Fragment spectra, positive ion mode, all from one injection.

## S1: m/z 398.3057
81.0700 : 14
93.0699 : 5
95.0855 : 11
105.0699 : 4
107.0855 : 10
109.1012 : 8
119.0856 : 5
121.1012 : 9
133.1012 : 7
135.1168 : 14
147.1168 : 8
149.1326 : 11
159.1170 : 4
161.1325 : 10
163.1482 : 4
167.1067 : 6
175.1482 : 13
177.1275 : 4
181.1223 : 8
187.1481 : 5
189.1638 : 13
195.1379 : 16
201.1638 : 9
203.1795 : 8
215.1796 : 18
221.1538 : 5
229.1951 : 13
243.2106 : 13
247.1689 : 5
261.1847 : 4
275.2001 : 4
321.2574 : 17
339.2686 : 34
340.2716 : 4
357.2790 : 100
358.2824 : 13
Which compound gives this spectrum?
Tentative composition C26H40NO2+. RT 5.7 min.
Structure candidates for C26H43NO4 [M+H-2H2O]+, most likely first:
0.10 CC(=O)NC1CC2CC(O)CCC2(C)C2CCC3(C)C(C(C)CCC(=O)O)CCC3C12
0.07 CC(=O)NC1CCC2(C)C(C1)CC(O)C1C2CCC2(C)C(C(C)CCC(=O)O)CCC12 (in silico)
0.83 other

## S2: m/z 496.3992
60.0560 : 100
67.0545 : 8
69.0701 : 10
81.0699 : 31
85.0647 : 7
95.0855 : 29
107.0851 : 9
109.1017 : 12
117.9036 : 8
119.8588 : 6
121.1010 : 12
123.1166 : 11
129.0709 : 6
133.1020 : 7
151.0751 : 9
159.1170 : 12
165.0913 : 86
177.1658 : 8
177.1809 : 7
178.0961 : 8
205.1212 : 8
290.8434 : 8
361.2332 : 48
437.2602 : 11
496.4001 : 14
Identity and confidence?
Tentative composition C29H54NO5+. RT 5.8 min.
Structure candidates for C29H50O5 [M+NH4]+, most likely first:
0.08 CCC(O)C(O)CCC(C)(O)CCCC(C)CCCC1(C)CCc2c(C)c(O)c(C)c(C)c2O1
0.06 Cc1c(C)c2c(c(C)c1O)CCC(C)(CCCC(C)CCCC(C)(O)CCC(O)C(C)(C)O)O2
0.86 other

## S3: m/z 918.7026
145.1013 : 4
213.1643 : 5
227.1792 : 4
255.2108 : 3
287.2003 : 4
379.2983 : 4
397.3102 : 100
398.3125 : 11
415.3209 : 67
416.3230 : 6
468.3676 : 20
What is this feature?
Likely trihydroxycholestanoic acid, CC(CCCC(C)C1CCC2C3C(O)CC4CC(O)CCC4(C)C3CC(O)C12C)C(=O)O (C27H46O5, [2M+NH4]+). Class: Steroids and steroid derivatives. Another ion of the same compound would help confirm this. RT 5.8 min.

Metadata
Source: Homo sapiens
MS platform: Q Exactive
Preparation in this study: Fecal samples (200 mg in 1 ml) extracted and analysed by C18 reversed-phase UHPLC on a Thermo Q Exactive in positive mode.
Treatment: stored dry (no buffer)
Method: C18 RP UHPLC positive, Q Exactive
Material: stool
Title: Neurogerm Core buffer-stored samples.
Tags: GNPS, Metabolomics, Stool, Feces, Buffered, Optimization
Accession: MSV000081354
